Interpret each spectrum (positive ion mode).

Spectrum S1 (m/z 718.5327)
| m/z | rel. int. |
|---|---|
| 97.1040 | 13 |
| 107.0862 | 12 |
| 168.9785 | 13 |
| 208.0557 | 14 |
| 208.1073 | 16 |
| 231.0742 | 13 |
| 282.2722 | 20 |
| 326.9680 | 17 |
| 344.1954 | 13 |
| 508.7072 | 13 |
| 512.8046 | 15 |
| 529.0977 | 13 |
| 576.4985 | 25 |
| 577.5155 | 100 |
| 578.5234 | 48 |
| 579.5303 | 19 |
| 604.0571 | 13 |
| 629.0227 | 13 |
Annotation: A weak lead: PE 34:1, C39H76NO8P, [M+H]+. It comes off at 6.5 min.

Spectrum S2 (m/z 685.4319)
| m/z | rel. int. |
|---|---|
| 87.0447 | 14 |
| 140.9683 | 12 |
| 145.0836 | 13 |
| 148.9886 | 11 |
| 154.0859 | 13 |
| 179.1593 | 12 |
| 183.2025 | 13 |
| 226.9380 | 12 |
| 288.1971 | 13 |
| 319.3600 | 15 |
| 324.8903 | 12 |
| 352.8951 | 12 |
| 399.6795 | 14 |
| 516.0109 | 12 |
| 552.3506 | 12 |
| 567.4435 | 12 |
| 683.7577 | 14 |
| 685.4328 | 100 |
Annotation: Ion formula probably C42H63NaO4P+. Another ion of the same compound would help confirm this. It comes off at 10.5 min.

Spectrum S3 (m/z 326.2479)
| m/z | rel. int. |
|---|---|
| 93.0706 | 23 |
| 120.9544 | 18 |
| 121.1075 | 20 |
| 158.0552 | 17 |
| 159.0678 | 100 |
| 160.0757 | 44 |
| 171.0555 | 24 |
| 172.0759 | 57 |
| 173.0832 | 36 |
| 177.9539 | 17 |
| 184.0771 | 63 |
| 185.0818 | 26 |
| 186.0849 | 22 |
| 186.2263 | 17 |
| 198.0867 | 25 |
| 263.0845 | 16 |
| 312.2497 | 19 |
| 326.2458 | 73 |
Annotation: Fragments with one fitting formula: 93.0706 C7H9+. No formula scored well. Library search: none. It comes off at 7.9 min.

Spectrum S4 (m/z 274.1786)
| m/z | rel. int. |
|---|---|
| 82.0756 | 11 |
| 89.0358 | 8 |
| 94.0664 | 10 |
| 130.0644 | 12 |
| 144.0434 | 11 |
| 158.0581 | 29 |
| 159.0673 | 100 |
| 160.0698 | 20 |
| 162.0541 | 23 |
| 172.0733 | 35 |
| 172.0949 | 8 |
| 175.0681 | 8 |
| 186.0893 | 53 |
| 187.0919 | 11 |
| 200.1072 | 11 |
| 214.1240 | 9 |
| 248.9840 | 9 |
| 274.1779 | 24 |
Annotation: Ion C17H24NO2+, likely [M+H]+ of C17H23NO2; structure open. Class: Quinolines and derivatives. It comes off at 5.9 min.
Ranked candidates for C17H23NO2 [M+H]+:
  2-heptyl-1-methoxy-4(1H)-quinolinone, CCCCCCCc1cc(=O)c2ccccc2n1OC 0.08
  2-(8-hydroxyoctyl)-1H-quinolin-4-one, O=c1cc(CCCCCCCCO)[nH]c2ccccc12 0.06
  something else 0.86
Annotated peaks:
  274.1779: C17H24NO2+ (precursor)
  200.1072: C13H14NO+ (C4H10O lost)
  186.0893: C12H12NO+ (C5H12O lost)
  162.0541: C9H8NO2+
  144.0434: C9H6NO+
  130.0644: C9H8N+

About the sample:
Study organism: Homo sapiens
Mass spectrometer: maXis
Preparation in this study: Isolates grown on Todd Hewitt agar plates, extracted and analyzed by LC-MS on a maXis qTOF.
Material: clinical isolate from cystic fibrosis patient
Medium: Todd Hewitt agar
Data set: CF Strains Todd Hewitt Agar
